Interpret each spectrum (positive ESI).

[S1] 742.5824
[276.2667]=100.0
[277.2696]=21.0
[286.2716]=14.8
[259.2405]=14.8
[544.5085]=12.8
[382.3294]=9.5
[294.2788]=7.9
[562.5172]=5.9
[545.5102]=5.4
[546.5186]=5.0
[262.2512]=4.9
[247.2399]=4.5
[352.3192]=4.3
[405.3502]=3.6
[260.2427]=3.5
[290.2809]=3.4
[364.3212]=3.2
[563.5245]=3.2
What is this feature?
Best ion formula, uncertain: C42H80NO9+. A better scan would help confirm this. Retention 9.0 min.

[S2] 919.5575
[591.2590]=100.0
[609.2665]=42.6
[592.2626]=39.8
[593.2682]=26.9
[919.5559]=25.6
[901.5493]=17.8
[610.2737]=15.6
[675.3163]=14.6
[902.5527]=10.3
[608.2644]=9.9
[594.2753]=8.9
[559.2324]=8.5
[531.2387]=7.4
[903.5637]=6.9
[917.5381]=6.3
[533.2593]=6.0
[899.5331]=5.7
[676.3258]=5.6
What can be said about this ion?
Best ion formula, uncertain: C55H75N4O8+. Retention 9.0 min.
Peak formulas, by exact mass: 919.5559: C55H75N4O8+ (precursor) | 902.5527: C55H74N4O7+• | 901.5493: C55H73N4O7+ (H2O lost) | 676.3258: C42H46NO7+ | 675.3163: C40H43N4O6+ | 608.2644: C37H38NO7+ | 591.2590: C35H35N4O5+ | 533.2593: C26H37N4O8+

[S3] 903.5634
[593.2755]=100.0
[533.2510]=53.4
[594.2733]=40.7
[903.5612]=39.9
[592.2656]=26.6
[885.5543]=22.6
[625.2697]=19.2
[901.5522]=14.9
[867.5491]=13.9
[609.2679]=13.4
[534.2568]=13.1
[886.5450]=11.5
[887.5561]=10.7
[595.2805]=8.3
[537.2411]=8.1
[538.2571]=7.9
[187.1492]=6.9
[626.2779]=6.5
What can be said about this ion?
Best ion formula, uncertain: C55H75N4O7+. Retention 9.0 min.
Peak formulas, by exact mass: 903.5612: C55H75N4O7+ (precursor) | 885.5543: C55H73N4O6+ (H2O lost) | 609.2679: C35H37N4O6+ | 594.2733: C36H38N2O6+• | 593.2755: C35H37N4O5+ | 592.2656: C35H36N4O5+• | 533.2510: C32H37O7+

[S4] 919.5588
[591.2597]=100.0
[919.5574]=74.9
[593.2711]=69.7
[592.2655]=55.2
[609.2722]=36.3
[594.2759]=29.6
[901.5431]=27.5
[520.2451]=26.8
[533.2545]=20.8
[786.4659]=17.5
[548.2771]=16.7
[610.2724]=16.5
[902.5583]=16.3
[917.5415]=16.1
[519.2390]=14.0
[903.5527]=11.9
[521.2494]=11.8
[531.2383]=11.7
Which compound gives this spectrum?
C55H75N4O8+; most likely C55H74N4O8 as [M+H]+. No structure assigned. Retention 9.1 min.
Peak formulas, by exact mass: 919.5574: C55H75N4O8+ (precursor) | 902.5583: C55H74N4O7+• | 901.5431: C55H73N4O7+ (H2O lost) | 609.2722: C35H37N4O6+ | 593.2711: C32H39N3O8+• | 592.2655: C32H38N3O8+ | 591.2597: C35H35N4O5+

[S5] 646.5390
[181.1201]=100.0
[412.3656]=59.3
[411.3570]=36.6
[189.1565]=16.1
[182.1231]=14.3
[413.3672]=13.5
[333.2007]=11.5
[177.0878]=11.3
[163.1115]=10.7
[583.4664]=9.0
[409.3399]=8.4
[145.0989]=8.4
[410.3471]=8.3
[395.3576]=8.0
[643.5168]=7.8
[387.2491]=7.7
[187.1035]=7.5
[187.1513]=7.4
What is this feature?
Best ion formula, uncertain: C40H72NO5+. A better scan would help confirm this. Some main peaks are unassigned, so the spectrum may be mixed. Retention 9.1 min.

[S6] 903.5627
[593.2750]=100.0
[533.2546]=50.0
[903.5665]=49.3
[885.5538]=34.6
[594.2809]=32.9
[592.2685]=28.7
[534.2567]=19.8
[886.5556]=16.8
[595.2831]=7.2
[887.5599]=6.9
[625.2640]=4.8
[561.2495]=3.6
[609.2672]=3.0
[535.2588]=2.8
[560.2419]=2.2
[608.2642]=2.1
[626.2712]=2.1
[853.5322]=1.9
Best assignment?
Best ion formula, uncertain: C55H75N4O7+. Retention 9.2 min.
Peak formulas, by exact mass: 903.5665: C55H75N4O7+ (precursor) | 885.5538: C55H73N4O6+ (H2O lost) | 625.2640: C35H37N4O7+ | 593.2750: C35H37N4O5+ | 592.2685: C37H38NO6+

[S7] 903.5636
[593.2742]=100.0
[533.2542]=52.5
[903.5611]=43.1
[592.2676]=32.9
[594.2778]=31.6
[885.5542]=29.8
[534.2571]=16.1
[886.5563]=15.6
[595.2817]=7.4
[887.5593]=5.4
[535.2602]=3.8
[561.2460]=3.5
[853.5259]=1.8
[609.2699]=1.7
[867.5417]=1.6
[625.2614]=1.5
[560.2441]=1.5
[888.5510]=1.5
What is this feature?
Best ion formula, uncertain: C55H75N4O7+. Retention 9.2 min.
Peak formulas, by exact mass: 903.5611: C55H75N4O7+ (precursor) | 886.5563: C55H74N4O6+• | 885.5542: C55H73N4O6+ (H2O lost) | 593.2742: C35H37N4O5+ | 592.2676: C37H38NO6+

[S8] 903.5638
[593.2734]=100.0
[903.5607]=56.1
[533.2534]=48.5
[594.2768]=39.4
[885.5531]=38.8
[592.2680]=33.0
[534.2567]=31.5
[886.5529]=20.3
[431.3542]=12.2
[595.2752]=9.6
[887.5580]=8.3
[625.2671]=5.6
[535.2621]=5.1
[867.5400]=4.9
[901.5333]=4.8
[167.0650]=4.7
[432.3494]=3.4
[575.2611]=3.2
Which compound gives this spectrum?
Best ion formula, uncertain: C55H75N4O7+. Retention 9.2 min.
Peak formulas, by exact mass: 903.5607: C55H75N4O7+ (precursor) | 885.5531: C55H73N4O6+ (H2O lost) | 867.5400: C55H71N4O5+ (2 H2O lost) | 625.2671: C35H37N4O7+ | 593.2734: C35H37N4O5+ | 592.2680: C37H38NO6+ | 534.2567: C30H36N3O6+ | 431.3542: C31H45N+•

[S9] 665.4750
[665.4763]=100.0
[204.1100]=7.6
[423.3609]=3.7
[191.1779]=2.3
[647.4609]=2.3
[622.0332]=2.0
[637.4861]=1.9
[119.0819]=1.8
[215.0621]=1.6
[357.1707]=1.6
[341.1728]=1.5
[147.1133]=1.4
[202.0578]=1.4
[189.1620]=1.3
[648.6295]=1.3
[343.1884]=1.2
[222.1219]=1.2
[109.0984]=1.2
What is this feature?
Best ion formula, uncertain: C40H66NaO6+. A better scan would help confirm this. Retention 9.2 min.

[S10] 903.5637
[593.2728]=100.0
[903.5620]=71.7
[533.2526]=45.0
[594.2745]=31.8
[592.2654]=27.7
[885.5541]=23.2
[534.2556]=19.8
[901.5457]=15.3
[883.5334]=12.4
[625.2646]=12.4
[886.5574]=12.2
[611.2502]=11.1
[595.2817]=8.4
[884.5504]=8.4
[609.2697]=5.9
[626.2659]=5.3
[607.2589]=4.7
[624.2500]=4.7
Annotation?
Best ion formula, uncertain: C55H75N4O7+. Retention 9.3 min.
Peak formulas, by exact mass: 903.5620: C55H75N4O7+ (precursor) | 886.5574: C55H74N4O6+• | 885.5541: C55H73N4O6+ (H2O lost) | 625.2646: C35H37N4O7+ | 611.2502: C34H35N4O7+ | 609.2697: C35H37N4O6+ | 595.2817: C36H39N2O6+ | 593.2728: C35H37N4O5+ | 592.2654: C35H36N4O5+•

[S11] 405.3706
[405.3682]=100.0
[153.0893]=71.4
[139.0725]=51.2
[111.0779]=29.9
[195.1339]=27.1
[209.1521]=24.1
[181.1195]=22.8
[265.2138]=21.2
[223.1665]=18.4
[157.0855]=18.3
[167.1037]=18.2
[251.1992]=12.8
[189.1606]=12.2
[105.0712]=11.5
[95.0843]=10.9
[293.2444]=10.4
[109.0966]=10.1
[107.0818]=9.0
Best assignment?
Unknown. Retention 9.3 min.

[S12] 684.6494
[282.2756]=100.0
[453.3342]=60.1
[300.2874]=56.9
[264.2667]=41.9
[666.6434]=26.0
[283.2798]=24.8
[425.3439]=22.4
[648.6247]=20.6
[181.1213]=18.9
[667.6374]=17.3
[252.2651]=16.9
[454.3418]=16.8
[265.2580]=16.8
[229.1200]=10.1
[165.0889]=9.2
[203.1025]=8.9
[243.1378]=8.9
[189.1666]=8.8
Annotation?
Ion formula C42H86NO5+; adduct and structure open. A better scan would help confirm this. Some main peaks are unassigned, so the spectrum may be mixed. Retention 9.3 min.

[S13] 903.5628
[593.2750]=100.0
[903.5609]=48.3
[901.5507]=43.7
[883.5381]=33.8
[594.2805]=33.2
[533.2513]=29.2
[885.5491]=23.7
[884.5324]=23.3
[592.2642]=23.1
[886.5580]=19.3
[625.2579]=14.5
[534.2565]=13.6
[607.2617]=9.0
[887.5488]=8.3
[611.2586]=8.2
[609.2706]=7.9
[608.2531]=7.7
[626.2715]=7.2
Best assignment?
C55H75N4O7+; most likely C55H74N4O7 as [M+H]+. No structure assigned. Retention 9.4 min.

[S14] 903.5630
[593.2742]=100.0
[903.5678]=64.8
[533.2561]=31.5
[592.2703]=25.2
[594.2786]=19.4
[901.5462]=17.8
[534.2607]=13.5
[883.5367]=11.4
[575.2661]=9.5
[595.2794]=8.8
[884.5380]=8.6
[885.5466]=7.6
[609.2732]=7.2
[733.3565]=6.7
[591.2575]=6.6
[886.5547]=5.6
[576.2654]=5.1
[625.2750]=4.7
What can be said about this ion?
Best ion formula, uncertain: C55H75N4O7+. Retention 9.4 min.
Peak formulas, by exact mass: 903.5678: C55H75N4O7+ (precursor) | 733.3565: C43H49N4O7+ | 609.2732: C35H37N4O6+ | 593.2742: C35H37N4O5+ | 592.2703: C37H38NO6+ | 591.2575: C35H35N4O5+ | 575.2661: C35H35N4O4+ | 533.2561: C33H33N4O3+

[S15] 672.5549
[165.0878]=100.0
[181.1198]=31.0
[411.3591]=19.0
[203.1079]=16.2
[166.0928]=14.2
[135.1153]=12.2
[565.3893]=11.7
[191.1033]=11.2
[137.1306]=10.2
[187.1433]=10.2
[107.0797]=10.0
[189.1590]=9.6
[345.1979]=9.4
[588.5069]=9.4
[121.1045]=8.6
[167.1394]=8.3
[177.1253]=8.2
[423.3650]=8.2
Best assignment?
Best ion formula, uncertain: C42H74NO5+. A better scan would help confirm this. Some main peaks are unassigned, so the spectrum may be mixed. Retention 9.5 min.

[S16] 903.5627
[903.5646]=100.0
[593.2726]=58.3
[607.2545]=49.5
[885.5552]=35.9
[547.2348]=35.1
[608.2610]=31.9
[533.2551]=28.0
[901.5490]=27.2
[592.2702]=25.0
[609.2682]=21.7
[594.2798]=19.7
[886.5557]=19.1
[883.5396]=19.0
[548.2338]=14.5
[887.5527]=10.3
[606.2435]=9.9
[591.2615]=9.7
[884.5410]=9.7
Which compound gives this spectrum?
C55H75N4O7+; most likely C55H74N4O7 as [M+H]+. No structure assigned. Class: Tetrapyrroles and derivatives. Retention 9.5 min.
Peak formulas, by exact mass: 903.5646: C55H75N4O7+ (precursor) | 886.5557: C55H74N4O6+• | 885.5552: C55H73N4O6+ (H2O lost) | 884.5410: C55H72N4O6+• | 609.2682: C35H37N4O6+ | 608.2610: C37H38NO7+ | 607.2545: C35H35N4O6+ | 593.2726: C35H37N4O5+ | 592.2702: C37H38NO6+ | 591.2615: C35H35N4O5+ | 547.2348: C33H31N4O4+

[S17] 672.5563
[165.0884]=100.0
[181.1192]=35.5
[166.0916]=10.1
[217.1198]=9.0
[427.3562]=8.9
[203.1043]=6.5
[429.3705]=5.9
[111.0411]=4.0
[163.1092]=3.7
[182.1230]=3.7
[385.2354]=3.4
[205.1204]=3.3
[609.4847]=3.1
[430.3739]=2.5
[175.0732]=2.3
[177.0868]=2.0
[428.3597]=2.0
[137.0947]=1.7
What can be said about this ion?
Best ion formula, uncertain: C42H74NO5+. A better scan would help confirm this. Some main peaks are unassigned, so the spectrum may be mixed. Retention 9.5 min.

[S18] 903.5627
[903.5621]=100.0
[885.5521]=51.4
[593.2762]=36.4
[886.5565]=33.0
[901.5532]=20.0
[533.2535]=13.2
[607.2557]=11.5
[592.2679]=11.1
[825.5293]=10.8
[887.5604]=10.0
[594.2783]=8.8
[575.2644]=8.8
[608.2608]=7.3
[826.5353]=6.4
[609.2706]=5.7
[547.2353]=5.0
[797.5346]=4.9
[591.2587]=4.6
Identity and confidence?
C55H75N4O7+; most likely C55H74N4O7 as [M+H]+. No structure assigned. Retention 9.6 min.
Peak formulas, by exact mass: 903.5621: C55H75N4O7+ (precursor) | 886.5565: C55H74N4O6+• | 885.5521: C55H73N4O6+ (H2O lost) | 826.5353: C50H72N3O7+ (C5H3N lost) | 825.5293: C53H69N4O4+ (C2H6O3 lost) | 609.2706: C35H37N4O6+ | 608.2608: C37H38NO7+ | 607.2557: C35H35N4O6+ | 593.2762: C35H37N4O5+ | 592.2679: C37H38NO6+ | 591.2587: C35H35N4O5+ | 575.2644: C35H35N4O4+ | 547.2353: C33H31N4O4+

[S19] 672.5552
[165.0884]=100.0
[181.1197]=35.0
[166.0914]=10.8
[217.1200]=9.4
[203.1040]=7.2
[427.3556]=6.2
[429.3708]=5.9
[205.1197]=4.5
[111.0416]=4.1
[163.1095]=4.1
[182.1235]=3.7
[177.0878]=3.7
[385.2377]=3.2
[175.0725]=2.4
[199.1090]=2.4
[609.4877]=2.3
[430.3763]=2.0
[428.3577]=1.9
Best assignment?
Best ion formula, uncertain: C42H74NO5+. A better scan would help confirm this. Some main peaks are unassigned, so the spectrum may be mixed. Retention 9.6 min.

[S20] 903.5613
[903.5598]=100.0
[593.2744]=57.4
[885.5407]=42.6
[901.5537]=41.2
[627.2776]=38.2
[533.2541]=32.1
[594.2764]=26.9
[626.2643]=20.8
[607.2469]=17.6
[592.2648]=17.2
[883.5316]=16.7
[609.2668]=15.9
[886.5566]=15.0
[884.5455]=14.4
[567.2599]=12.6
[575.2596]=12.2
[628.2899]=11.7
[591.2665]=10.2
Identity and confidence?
C55H75N4O7+; most likely C55H74N4O7 as [M+H]+. No structure assigned. Retention 9.6 min.
Peak formulas, by exact mass: 886.5566: C55H74N4O6+• | 884.5455: C55H72N4O6+• | 627.2776: C35H39N4O7+ | 593.2744: C35H37N4O5+ | 592.2648: C35H36N4O5+• | 575.2596: C32H37N3O7+• | 567.2599: C33H35N4O5+

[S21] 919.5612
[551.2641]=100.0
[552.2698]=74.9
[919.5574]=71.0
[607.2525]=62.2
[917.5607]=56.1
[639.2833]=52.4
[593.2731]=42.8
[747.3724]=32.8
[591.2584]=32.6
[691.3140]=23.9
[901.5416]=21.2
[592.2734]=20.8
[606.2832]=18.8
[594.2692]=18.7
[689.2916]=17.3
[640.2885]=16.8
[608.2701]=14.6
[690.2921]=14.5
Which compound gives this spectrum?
Best ion formula, uncertain: C55H75N4O8+. A better scan would help confirm this. Retention 9.7 min.
Peak formulas, by exact mass: 919.5574: C55H75N4O8+ (precursor) | 747.3724: C44H51N4O7+ | 691.3140: C40H43N4O7+ | 690.2921: C41H42N2O8+• | 639.2833: C36H39N4O7+ | 607.2525: C35H35N4O6+ | 591.2584: C35H35N4O5+ | 552.2698: C30H38N3O7+

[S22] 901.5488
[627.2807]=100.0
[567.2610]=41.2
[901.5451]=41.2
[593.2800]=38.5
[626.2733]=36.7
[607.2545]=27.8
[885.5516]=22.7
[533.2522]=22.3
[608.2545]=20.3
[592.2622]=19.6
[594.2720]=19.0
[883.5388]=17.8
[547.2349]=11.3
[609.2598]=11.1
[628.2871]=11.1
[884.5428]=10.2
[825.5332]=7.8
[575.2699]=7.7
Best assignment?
Best ion formula, uncertain: C55H73N4O7+. A better scan would help confirm this. Retention 9.7 min.
Peak formulas, by exact mass: 901.5451: C55H73N4O7+ (precursor) | 884.5428: C55H72N4O6+• | 883.5388: C55H71N4O6+ (H2O lost) | 825.5332: C53H69N4O4+ (C2H4O3 lost) | 628.2871: C35H40N4O7+• | 627.2807: C35H39N4O7+ | 626.2733: C35H38N4O7+• | 609.2598: C36H37N2O7+ | 607.2545: C35H35N4O6+ | 594.2720: C36H38N2O6+• | 547.2349: C33H31N4O4+

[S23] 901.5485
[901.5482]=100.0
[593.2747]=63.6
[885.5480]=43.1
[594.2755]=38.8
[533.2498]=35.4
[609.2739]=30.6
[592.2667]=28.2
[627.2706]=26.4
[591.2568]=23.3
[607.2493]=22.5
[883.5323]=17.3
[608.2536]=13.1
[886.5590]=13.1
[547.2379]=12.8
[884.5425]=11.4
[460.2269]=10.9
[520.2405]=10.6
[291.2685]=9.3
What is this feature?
Best ion formula, uncertain: C55H73N4O7+. A better scan would help confirm this. Retention 9.7 min.
Peak formulas, by exact mass: 901.5482: C55H73N4O7+ (precursor) | 884.5425: C55H72N4O6+• | 883.5323: C55H71N4O6+ (H2O lost) | 627.2706: C41H39O6+ | 609.2739: C37H39NO7+• | 608.2536: C36H36N2O7+• | 594.2755: C41H38O4+• | 593.2747: C35H37N4O5+ | 592.2667: C37H38NO6+ | 591.2568: C35H35N4O5+ | 533.2498: C30H35N3O6+• | 520.2405: C38H32O2+• | 460.2269: C32H30NO2+ | 291.2685: C20H35O+

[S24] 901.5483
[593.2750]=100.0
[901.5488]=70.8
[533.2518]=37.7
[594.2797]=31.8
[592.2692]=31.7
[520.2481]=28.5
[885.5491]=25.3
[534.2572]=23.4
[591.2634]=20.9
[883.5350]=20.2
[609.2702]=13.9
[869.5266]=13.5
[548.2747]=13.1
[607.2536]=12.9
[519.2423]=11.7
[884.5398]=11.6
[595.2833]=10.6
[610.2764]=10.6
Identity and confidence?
Best ion formula, uncertain: C55H73N4O7+. A better scan would help confirm this. Retention 9.7 min.
Peak formulas, by exact mass: 901.5488: C55H73N4O7+ (precursor) | 884.5398: C55H72N4O6+• | 883.5350: C55H71N4O6+ (H2O lost) | 610.2764: C37H40NO7+ | 609.2702: C35H37N4O6+ | 607.2536: C35H35N4O6+ | 593.2750: C35H37N4O5+ | 592.2692: C37H38NO6+ | 591.2634: C37H37NO6+• | 548.2747: C31H38N3O6+ | 534.2572: C30H36N3O6+ | 520.2481: C34H34NO4+ | 519.2423: C34H33NO4+•

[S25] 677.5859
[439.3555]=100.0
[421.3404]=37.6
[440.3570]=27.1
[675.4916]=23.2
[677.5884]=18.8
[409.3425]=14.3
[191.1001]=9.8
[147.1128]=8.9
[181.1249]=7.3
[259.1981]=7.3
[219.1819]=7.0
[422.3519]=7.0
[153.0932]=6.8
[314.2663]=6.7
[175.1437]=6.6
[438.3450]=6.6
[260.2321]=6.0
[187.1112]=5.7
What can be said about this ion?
Best ion formula, uncertain: C46H77O3+. Retention 9.7 min.

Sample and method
Organism: Atta texana
MS platform: maXis
Setting: fungus garden layer D
Extract: dichloromethane-methanol (2:1)
Material: fungus garden
Method: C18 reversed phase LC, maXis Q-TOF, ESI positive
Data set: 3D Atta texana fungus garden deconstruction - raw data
